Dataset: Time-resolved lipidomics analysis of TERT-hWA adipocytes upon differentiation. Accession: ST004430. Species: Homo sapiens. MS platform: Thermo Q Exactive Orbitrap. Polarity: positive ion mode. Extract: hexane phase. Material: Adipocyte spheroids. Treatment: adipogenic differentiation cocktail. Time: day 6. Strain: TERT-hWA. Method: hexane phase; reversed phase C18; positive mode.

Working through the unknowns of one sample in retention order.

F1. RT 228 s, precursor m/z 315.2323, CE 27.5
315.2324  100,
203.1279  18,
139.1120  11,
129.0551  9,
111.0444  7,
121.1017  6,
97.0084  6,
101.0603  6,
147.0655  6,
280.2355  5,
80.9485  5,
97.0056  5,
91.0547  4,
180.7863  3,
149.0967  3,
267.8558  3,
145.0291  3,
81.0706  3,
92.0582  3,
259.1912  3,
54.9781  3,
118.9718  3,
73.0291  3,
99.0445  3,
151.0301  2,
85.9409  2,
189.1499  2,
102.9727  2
Low-mass fragments fit 149.0967 C10H13O+, 139.1120 C9H15O+, 121.1017 C9H13+, 111.0444 C6H7O2+, 101.0603 C5H9O2+, 99.0445 C5H7O2+, 91.0547 C7H7+, 81.0706 C6H9+, 73.0291 C3H5O2+. Commonly read as 91.0547 (benzyl or tropylium), though other structures fit. No formula scored well. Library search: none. The spectrum may be mixed.

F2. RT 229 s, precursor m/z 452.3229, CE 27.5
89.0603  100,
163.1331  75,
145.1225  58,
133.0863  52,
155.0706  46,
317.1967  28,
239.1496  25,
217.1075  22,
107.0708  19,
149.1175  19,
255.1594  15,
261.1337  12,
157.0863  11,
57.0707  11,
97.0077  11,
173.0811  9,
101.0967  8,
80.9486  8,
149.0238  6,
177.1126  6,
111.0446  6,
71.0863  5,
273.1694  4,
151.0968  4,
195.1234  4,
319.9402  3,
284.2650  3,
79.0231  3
[M+NH4]+ of C22H42O8, probably Bis[2-(2-butoxyethoxy)ethyl] hexandioate, CCCCOCCOCCOC(=O)CCCCC(=O)OCCOCCOCCCC.
Peak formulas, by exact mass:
239.1496 C10H23O6+
217.1075 C10H17O5+
177.1126 C8H17O4+
173.0811 C8H13O4+
163.1331 C8H19O3+ (piece *OCCOCCOCCCC)
157.0863 C8H13O3+
155.0706 C8H11O3+
149.1175 C7H17O3+
149.0238 C8H5O3+
145.1225 C8H17O2+ (piece *CCOCCOCCCC)
133.0863 C6H13O3+
111.0446 C6H7O2+
107.0708 C4H11O3+
101.0967 C6H13O+ (piece *CCOCCCC)
89.0603 C4H9O2+
71.0863 C5H11+
57.0707 C4H9+ (piece *CCCC)
Candidates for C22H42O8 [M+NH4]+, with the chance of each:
72% Bis[2-(2-butoxyethoxy)ethyl] hexandioate, CCCCOCCOCCOC(=O)CCCCC(=O)OCCOCCOCCCC
28% not listed

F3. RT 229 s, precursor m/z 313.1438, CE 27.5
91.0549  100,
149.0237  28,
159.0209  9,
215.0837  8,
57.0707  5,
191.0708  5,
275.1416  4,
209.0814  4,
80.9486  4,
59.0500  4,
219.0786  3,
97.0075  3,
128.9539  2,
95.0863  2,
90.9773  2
Likely Benzyl butyl phthalate, CCCCOC(=O)c1ccccc1C(=O)OCc1ccccc1 or a close isomer (C19H20O4, [M+H]+). Likely class: Benzene and substituted derivatives.
Peak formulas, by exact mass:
191.0708 C11H11O3+
149.0237 C8H5O3+
91.0549 C7H7+
57.0707 C4H9+
Candidates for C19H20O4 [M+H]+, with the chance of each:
83% Benzyl butyl phthalate, CCCCOC(=O)c1ccccc1C(=O)OCc1ccccc1
17% not listed

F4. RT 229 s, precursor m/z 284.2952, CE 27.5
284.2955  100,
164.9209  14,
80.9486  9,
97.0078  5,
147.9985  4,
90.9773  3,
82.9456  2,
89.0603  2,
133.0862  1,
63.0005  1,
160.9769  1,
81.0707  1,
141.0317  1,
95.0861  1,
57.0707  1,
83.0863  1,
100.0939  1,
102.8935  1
Best ion formula, uncertain: C18H38NO+. The call may need more than this one scan. The spectrum may be mixed.

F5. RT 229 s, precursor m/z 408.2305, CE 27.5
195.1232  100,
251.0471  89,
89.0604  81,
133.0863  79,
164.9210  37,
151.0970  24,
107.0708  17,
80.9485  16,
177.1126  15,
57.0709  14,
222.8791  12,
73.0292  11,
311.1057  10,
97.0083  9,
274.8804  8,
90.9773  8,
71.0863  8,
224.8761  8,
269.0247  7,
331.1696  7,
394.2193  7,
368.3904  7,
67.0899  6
Low-mass fragments fit 151.0970 C6H15O4+, 133.0863 C6H13O3+, 107.0708 C4H11O3+, 89.0604 C4H9O2+, 73.0292 C3H5O2+, 71.0863 C5H11+. Commonly read as 133.0863 (polyethylene glycol unit), 89.0604 (polyethylene glycol unit), though other structures fit. No formula scored well. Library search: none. The spectrum may be mixed.

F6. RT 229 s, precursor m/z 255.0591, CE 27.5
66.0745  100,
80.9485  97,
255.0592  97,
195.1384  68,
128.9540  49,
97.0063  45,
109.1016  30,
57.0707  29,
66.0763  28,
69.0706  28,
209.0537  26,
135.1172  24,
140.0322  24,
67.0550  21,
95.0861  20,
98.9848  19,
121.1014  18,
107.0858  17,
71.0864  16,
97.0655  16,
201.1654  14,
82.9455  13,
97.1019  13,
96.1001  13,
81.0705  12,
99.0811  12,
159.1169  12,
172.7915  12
Neutral losses: CH2O2 to 209.0537. No formula scored well. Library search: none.

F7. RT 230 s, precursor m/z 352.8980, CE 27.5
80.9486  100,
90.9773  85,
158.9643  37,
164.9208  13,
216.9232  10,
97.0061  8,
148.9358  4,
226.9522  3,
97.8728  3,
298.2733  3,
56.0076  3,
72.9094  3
Reads as inorganic or metal-containing ion.

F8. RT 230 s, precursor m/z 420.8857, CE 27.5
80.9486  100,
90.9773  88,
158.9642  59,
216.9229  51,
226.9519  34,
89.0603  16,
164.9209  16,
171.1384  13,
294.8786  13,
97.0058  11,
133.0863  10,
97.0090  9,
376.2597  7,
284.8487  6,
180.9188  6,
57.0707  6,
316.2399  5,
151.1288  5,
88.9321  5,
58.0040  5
Reads as inorganic or metal-containing ion.

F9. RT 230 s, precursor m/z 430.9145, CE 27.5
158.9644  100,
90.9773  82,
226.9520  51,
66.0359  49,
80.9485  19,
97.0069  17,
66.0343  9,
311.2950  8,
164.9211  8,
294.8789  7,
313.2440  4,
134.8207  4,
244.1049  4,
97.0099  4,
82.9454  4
Reads as salt cluster ion (C6H6O12Na7+).

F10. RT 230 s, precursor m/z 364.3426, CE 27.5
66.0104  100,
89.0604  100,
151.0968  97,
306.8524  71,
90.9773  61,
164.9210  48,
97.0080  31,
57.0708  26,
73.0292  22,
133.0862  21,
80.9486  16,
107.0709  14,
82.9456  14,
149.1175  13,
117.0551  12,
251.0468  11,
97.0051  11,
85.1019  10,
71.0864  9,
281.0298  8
Best ion formula, uncertain: C20H46NO4+. The spectrum may be mixed.

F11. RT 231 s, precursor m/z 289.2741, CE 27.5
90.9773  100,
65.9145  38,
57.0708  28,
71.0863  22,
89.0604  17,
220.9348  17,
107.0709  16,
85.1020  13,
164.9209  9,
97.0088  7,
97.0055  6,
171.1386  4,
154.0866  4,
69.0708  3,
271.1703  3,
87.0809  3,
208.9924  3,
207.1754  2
Best ion formula, uncertain: C17H37O3+. A better scan would help confirm this. Much of the strong signal is not assigned to this ion. The spectrum may be mixed.

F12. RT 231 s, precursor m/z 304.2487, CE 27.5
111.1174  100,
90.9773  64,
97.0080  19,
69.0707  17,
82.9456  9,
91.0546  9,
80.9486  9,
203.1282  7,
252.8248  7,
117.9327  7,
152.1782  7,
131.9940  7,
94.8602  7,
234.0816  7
[M+NH4]+ of C16H30O4, probably 2,2,4-Trimethyl-1,3-pentadienol diisobutyrate, CC(C)C(=O)OCC(C)(C)C(OC(=O)C(C)C)C(C)C. Likely class: Carboxylic acids and derivatives. A better scan would help confirm this.
Peak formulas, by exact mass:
203.1282 C10H19O4+
111.1174 C8H15+
91.0546 C7H7+
69.0707 C5H9+
Candidates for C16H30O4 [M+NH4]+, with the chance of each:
82% 2,2,4-Trimethyl-1,3-pentadienol diisobutyrate, CC(C)C(=O)OCC(C)(C)C(OC(=O)C(C)C)C(C)C
4% (3-butanoyloxy-2,2,4-trimethylpentyl) butanoate, CCCC(=O)OCC(C)(C)C(OC(=O)CCC)C(C)C
14% not listed

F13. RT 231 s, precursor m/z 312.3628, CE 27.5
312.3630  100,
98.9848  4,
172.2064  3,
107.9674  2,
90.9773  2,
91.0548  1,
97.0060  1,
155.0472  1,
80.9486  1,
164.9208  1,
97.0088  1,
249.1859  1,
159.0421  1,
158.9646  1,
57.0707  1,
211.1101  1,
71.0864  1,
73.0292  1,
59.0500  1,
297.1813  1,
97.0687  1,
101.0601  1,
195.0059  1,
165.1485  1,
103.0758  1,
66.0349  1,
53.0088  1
Best ion formula, uncertain: C21H46N+. The call may need more than this one scan.

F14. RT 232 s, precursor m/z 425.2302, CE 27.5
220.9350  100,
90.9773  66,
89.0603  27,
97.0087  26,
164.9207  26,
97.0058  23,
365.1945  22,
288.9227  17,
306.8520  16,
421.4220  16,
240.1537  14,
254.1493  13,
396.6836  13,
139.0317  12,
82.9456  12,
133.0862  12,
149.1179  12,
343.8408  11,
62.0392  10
Ion formula C21H38KO6+; adduct and structure open. Another ion of the same compound would help confirm this. Much of the strong signal is not assigned to this ion.

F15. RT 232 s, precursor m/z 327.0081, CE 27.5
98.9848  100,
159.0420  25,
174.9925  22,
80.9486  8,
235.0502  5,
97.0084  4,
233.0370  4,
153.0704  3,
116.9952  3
Best ion formula, uncertain: C9H19Cl3O4P+.

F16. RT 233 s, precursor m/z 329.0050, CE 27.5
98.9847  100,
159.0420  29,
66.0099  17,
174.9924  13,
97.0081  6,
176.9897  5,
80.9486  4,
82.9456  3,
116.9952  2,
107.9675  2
Best ion formula, uncertain: C9H19Cl3O4P+. The selected precursor is its M+2 isotope peak.

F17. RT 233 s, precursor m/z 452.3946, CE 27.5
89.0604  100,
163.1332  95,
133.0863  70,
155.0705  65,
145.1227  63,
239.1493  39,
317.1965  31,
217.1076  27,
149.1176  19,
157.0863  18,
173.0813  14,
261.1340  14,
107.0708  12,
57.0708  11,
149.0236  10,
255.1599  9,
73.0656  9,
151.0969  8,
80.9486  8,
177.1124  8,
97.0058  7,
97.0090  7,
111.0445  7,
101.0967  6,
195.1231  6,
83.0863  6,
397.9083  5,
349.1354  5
C24H54NO6+; most likely C24H50O6 as [M+NH4]+. No structure assigned. The spectrum may be mixed.
Peak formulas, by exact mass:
239.1493 C10H23O6+
195.1231 C8H19O5+
173.0813 C8H13O4+
163.1332 C8H19O3+
157.0863 C8H13O3+
155.0705 C8H11O3+
151.0969 C6H15O4+
149.1176 C7H17O3+
145.1227 C8H17O2+
111.0445 C6H7O2+
107.0708 C4H11O3+
101.0967 C6H13O+
83.0863 C6H11+
73.0656 C4H9O+
57.0708 C4H9+
Candidates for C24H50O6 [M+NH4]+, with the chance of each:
19% CCCCCCCCCCCCCCOCCOCCOCCOCCOCCO
9% CCCCCCCCCCOCCOCCOCCOCCOCCOCCCC
72% not listed

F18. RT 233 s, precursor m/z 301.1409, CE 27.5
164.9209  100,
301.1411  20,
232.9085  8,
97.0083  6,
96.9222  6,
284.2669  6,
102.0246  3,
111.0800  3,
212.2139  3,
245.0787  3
Ion formula C16H22NaO4+; adduct and structure open. Another ion of the same compound would help confirm this. Much of the strong signal is not assigned to this ion.

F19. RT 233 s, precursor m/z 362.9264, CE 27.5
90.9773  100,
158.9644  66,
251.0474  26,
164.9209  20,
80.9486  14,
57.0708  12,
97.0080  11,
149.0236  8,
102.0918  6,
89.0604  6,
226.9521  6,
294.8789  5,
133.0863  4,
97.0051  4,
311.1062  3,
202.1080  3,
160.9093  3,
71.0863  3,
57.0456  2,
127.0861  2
Reads as salt cluster ion (C5H5O10Na6+). The spectrum may be mixed.
